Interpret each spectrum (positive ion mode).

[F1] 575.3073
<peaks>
89.060   11
103.076   45 "C5H11O2+"
117.091   7 "C6H13O2+"
123.092   26 "C7H11N2+"
147.101   13 "C7H15O3+"
149.071   64 "C8H9N2O+"
167.081   100 "C8H11N2O2+"
168.085   11
207.113   13 "C11H15N2O2+"
233.092   10 "C12H13N2O3+"
283.165   10 "C14H23N2O4+"
315.145   12
341.124   13
355.176   7
359.135   31 "C17H19N4O5+"
360.138   8
399.166   21 "C20H23N4O5+"
475.218   9 "C23H31N4O7+"
</peaks>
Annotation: C29H43N4O8+; most likely C29H42N4O8 as [M+H]+. No structure assigned. Estimated probability 0.90. Retention time: 251 s.

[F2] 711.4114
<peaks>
89.060   3 "C4H9O2+"
103.076   5 "C5H11O2+"
111.045   1 "C6H7O2+"
123.092   4
133.087   1
147.103   1
149.071   2
155.070   11
173.081   4 "C8H13O4+"
200.241   1
217.107   3 "C10H17O5+"
258.098   2
259.075   4 "C18H11O2+"
261.137   1
271.158   2
347.134   1
653.383   2
711.413   100 "C32H64NaO15+ (precursor)"
</peaks>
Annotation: Best ion formula, uncertain: C32H64NaO15+. Estimated probability 0.55. Retention time: 247 s.
Candidates for C32H64O15 [M+Na]+, with the chance of each: C=CCOCCOCCOCCOCCOCCOCCOCCOCCOCCOCCOCCOCCOCCOCCOC, p=27%; something else, p=73%

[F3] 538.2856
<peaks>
83.050   4 "C5H7O+"
89.060   10 "C4H9O2+"
111.044   14 "C6H7O2+"
129.055   4
133.086   5
155.070   100
156.073   10
173.081   37 "C8H13O4+"
217.107   34 "C10H17O5+"
218.110   4
261.133   7 "C12H21O6+"
345.154   5 "C16H25O8+"
389.180   16 "C18H29O9+"
390.183   4
433.206   10 "C20H33O10+"
477.232   10 "C22H37O11+"
521.259   48 "C24H41O12+"
522.262   17
</peaks>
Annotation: C24H44NO12+; most likely C24H40O12 as [M+NH4]+. No structure assigned. Class: Carboxylic acids and derivatives. Estimated probability 0.88. Retention time: 250 s.

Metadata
Organism: Homo sapiens
Mass spectrometer: Q Exactive
Preparation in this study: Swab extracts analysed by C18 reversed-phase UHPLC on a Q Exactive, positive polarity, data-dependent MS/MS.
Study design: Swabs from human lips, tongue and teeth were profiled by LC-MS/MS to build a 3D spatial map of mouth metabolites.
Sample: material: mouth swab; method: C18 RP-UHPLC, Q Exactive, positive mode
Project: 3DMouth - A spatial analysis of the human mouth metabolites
